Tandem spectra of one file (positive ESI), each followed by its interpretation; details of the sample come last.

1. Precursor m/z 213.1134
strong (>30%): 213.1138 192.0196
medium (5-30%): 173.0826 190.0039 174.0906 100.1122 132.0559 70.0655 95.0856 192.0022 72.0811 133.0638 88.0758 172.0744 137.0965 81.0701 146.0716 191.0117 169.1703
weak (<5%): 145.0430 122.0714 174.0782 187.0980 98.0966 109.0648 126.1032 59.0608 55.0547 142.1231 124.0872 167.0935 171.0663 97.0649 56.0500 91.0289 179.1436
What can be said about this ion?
Best ion formula, uncertain: C12H13N4+. A better scan would help confirm this. RT 7.2 min.

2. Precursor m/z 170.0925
strong (>30%): 100.1122 111.0919 [C6H11N2+ (CHNO2 lost)] 113.1075 59.0609 [C2H7N2+]
medium (5-30%): 124.0873 [C6H10N3+ (CH2O2 lost)] 83.0605 [C4H7N2+ (C3H5NO2 lost)] 154.1341 98.0714 [C4H8N3+ (C3H4O2 lost)] 72.0810 [C4H10N+ (C3H2N2O2 lost)] 85.0762 [C4H9N2+ (C3H3NO2 lost)] 110.0715 [C5H8N3+ (C2H4O2 lost)] 126.1029 [C6H12N3+ (CO2 lost)] 84.0810 [C5H10N+ (C2H2N2O2 lost)] 70.0655 [C4H8N+] 89.0710 [C3H9N2O+ (C4H3NO lost)] 125.0713 [C6H9N2O+ (CH3NO lost)] 128.0822 [C5H10N3O+ (C2H2O lost)] 58.0656 [C3H8N+] 99.0918 [C5H11N2+ (C2HNO2 lost)] 152.1185 112.0871 [C5H10N3+ (C2H2O2 lost)] 128.1186 72.0447 [C3H6NO+ (C4H6N2O lost)] 114.1029 [C5H12N3+ (C2O2 lost)] 125.1076 56.0500 [C3H6N+] 112.0952 86.0602 [C4H8NO+ (C3H4N2O lost)] 111.0554 [C5H7N2O+ (C2H5NO lost)]
weak (<5%): 100.0870 [C4H10N3+ (C3H2O2 lost)] 111.0442 [C6H7O2+ (CH5N3 lost)] 123.0806 130.0403 55.0547 [C4H7+] 62.9822 109.0651
What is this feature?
Likely formula C7H11N3O2 ([M+H]+, ion C7H12N3O2+). RT 7.3 min.
Ranked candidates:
- 1-Methyl-L-histidine, Cn1cnc(CC(N)C(=O)O)c1 as [M+H]+, p=6%
- 3-methylhistidine, C[n+]1c[nH]cc1CC(N)C(=O)O as [M+H]+, p=6%
- 2-(1H-imidazol-5-ylmethylamino)propanoic acid, CC(NCc1cnc[nH]1)C(=O)O as [M+H]+, p=4%
- not listed, p=84%

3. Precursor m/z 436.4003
strong (>30%): 57.0704 [C4H9+] 71.0859 [C5H11+] 85.1013 [C6H13+] 59.0496 [C3H7O+]
medium (5-30%): 117.0912 [C6H13O2+] 99.1169 [C7H15+] 285.2786 239.1494 133.0862 89.0598 227.2373 [C15H31O+] 58.0737 419.3734 [C24H51O5+ (NH3 lost)]
weak (<5%): 99.0441 [C5H7O2+] 113.1327 [C8H17+] 57.0340 [C3H5O+] 169.1956 72.0892 111.1171 175.1331 365.7743 176.8038 310.3672 239.1337 91.8884
Identity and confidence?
Tentatively CCCCCCCCCCCCOCC(C)OCC(C)OCC(C)OCC(C)O or a related isomer (C24H50O5, [M+NH4]+). RT 7.3 min.
Ranked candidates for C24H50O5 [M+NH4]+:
- CCCCCCCCCCCCOCC(C)OCC(C)OCC(C)OCC(C)O, p=57%
- 2-[2-[2-(2-dodecoxypropoxy)propoxy]propoxy]propan-1-ol, CCCCCCCCCCCCOC(C)COC(C)COC(C)COC(C)CO, p=21%
- not listed, p=22%

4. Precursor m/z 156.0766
strong (>30%): 110.0715 [C5H8N3+ (CH2O2 lost)] 114.1028 72.0811 [C4H10N+ (C2N2O2 lost)] 69.0451 [C3H5N2+ (C3H5NO2 lost)]
medium (5-30%): 97.0761 [C5H9N2+ (CHNO2 lost)] 87.0554 [C3H7N2O+ (C3H3NO lost)] 70.0655 [C4H8N+ (C2H2N2O2 lost)] 98.0966 111.0919 138.1031 112.0872 [C5H10N3+ (CO2 lost)] 140.1186 85.0762 [C4H9N2+ (C2HNO2 lost)] 59.0608 [C2H7N2+ (C4H3NO2 lost)] 98.0713 [C4H8N3+ (C2H2O2 lost)] 113.1076 114.0916 58.0657 [C3H8N+ (C3H2N2O2 lost)] 83.0605 [C4H7N2+ (C2H3NO2 lost)] 139.1233 87.0918 114.0664 [C4H8N3O+ (C2H2O lost)] 100.0757 [C5H10NO+ (CN2O lost)] 111.0749 56.0500 [C3H6N+] 113.0710 [C5H9N2O+ (HNCO lost)] 55.0547 [C4H7+] 97.0649 99.0918
weak (<5%): 112.0952 84.0557 [C3H6N3+ (C3H4O2 lost)] 86.0601 [C4H8NO+ (C2H2N2O lost)] 96.0809 102.0914 68.0498 [C4H6N+ (C2H4N2O2 lost)] 71.0607 [C3H7N2+ (C3H3NO2 lost)]
Annotation?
Tentatively histidine, NC(Cc1c[nH]cn1)C(=O)O (C6H9N3O2, [M+H]+). RT 7.3 min.
Ranked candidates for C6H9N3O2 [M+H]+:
- histidine, NC(Cc1c[nH]cn1)C(=O)O, p=62%
- not listed, p=38%

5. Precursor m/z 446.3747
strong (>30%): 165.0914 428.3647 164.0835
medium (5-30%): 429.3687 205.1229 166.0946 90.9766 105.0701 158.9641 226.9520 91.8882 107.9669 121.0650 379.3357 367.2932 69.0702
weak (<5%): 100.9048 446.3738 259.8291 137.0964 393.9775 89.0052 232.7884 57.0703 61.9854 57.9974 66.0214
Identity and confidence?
Precursor loses H2O to 428.3647. Tentative formulas, best first: C27H48N3O2+, score 0.90. The first would be C27H47N3O2 as [M+H]+. Under C27H48N3O2+: assigned ions: 428.3647 C27H46N3O+, 205.1229 C13H17O2+, 165.0914 C10H13O2+, 137.0964 C9H13O+, 121.0650 C8H9O+, 105.0701 C8H9+, 69.0702 C5H9+, 57.0703 C4H9+. RT 7.4 min.

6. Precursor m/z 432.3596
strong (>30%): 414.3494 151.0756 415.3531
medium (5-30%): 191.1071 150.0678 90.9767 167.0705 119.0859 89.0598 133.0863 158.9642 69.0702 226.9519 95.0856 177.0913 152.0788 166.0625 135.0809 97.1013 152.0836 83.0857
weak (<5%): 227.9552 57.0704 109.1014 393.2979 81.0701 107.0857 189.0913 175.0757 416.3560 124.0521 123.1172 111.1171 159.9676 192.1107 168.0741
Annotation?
Precursor loses H2O to 414.3494. By mass alone: 135.0809 C9H11O+, 133.0863 C6H13O3+, 119.0859 C9H11+, 97.1013 C7H13+, 95.0856 C7H11+, 89.0598 C4H9O2+, 83.0857 C6H11+, 69.0702 C5H9+. RT 7.2 min.

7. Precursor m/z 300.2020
strong (>30%): 89.0598 [C4H9O2+] 133.0863 [C6H13O3+] 283.1751 [C12H27O7+ (NH3 lost)]
medium (5-30%): 177.1126 80.9479 91.8895 97.0647 [C6H9O+] 99.0443 [C5H7O2+] 83.0858 [C6H11+] 90.9767 108.8705 81.0699 [C6H9+] 228.1436 91.8869 132.9880 265.1783 272.7985 101.0602 [C5H9O2+] 57.0704 [C4H9+] 140.8448 88.9475 165.1146
weak (<5%): 226.9967 74.9113 53.0051
What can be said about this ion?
Likely Hexaethylene glycol, OCCOCCOCCOCCOCCOCCO or a close isomer (C12H26O7, [M+NH4]+). RT 7.4 min.
Ranked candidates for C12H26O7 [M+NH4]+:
- Hexaethylene glycol, OCCOCCOCCOCCOCCOCCO, p=49%
- not listed, p=51%

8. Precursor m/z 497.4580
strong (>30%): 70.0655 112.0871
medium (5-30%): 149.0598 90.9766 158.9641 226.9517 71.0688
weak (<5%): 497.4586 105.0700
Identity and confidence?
By mass alone: 112.0871 C5H10N3+, 70.0655 C4H8N+. Possible markers: 70.0655 (proline immonium). RT 7.4 min.

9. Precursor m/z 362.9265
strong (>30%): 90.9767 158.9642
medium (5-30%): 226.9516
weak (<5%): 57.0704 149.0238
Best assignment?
Likely salt cluster ion: C5H5O10Na6+. RT 7.3 min.

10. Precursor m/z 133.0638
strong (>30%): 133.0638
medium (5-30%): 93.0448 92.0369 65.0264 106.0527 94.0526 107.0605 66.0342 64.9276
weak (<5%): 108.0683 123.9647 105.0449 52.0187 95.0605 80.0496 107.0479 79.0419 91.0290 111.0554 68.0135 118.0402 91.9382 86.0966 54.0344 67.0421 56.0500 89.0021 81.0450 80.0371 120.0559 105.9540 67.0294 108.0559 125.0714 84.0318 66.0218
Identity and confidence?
Precursor loses HCN to 106.0527. By mass alone: 120.0559 C6H6N3+, 118.0402 C6H4N3+, 105.0449 C6H5N2+, 93.0448 C5H5N2+, 91.0290 C5H3N2+, 86.0966 C5H12N+, 67.0294 C3H3N2+, 66.0342 C4H4N+. RT 7.4 min.

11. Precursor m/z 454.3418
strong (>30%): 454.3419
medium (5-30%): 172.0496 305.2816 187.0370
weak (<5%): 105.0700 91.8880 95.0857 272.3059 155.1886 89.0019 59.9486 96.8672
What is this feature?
By mass alone: 105.0700 C8H9+, 95.0857 C7H11+. RT 7.2 min.

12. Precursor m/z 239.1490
strong (>30%): 89.0598 [C4H9O2+ (*CCOCCO)] 133.0862 [C6H13O3+ (*CCOCCOCCO)] 100.1122 73.0287 [C3H5O2+] 195.1237 [C8H19O5+ (C2H4O lost)]
medium (5-30%): 90.9768 123.0809 [C8H11O+] 198.0782 167.1548 199.0861 105.0338 [C7H5O+] 200.0938 62.9822 97.1015 [C7H13+] 111.0920 60.0450 198.2227 69.0702 [C5H9+] 239.1492 [precursor] 83.0858 [C6H11+] 111.1169 [C8H15+] 59.0497 [C3H7O+] 159.0668 163.0757 186.1075 57.0704 [C4H9+] 110.0715 96.0810 177.1124 [C8H17O4+ (*CCOCCOCCOCCO)] 125.0716 196.1276 126.0666 63.0581 55.9280 52.9954
Best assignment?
Likely pentaethylene glycol, OCCOCCOCCOCCOCCO (C10H22O6, [M+H]+). RT 7.2 min.
Ranked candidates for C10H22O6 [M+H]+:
- pentaethylene glycol, OCCOCCOCCOCCOCCO, p=81%
- not listed, p=19%

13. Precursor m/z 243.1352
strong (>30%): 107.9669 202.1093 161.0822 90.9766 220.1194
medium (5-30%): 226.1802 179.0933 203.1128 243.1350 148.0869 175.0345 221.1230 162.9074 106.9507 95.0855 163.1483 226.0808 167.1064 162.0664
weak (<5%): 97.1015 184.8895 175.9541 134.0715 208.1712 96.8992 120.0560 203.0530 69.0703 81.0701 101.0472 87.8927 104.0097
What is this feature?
Ion formula C12H15N6+; adduct and structure open. Another ion of the same compound would help confirm this. Much of the strong signal is not assigned to this ion. RT 7.3 min.

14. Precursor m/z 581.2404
strong (>30%): 283.1077 [C16H15N2O3+] 241.0972 [C14H13N2O2+] 253.0971 [C15H13N2O2+] 299.1391 [C17H19N2O3+]
medium (5-30%): 297.1235 [C17H17N2O3+] 284.1113 295.1076 [C17H15N2O3+] 255.1129 [C15H15N2O2+] 226.0738 [C13H10N2O2+•] 229.0979 [C13H13N2O2+] 242.1004 285.1236 [C16H17N2O3+] 225.1022 [C14H13N2O+]
weak (<5%): 254.1004 213.1025 [C13H13N2O+] 240.0901 257.1288 243.1138 304.1412 296.1112 463.2128 333.0516 176.1037 449.9061 506.8430 92.9264 284.9099 89.9631 262.1471 81.9167
Best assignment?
Best ion formula, uncertain: C33H33N4O6+. This spectrum alone may not be enough to confirm it. RT 7.4 min.

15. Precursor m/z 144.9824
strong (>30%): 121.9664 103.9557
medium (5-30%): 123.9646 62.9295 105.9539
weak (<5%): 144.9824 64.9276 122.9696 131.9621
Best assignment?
Reads as inorganic or metal-containing ion. RT 7.3 min.

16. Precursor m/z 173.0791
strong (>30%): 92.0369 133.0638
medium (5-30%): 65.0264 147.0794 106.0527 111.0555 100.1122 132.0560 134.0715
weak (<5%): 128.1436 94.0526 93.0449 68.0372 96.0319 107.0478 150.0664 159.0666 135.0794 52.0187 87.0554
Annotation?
By mass alone: 134.0715 C7H8N3+, 111.0555 C5H7N2O+. RT 7.2 min.

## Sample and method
Sample origin: Homo sapiens
MS platform: Q Exactive
Study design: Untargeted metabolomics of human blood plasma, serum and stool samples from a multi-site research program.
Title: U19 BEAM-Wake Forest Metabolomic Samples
Tags: Serum, Plasma, Fecal
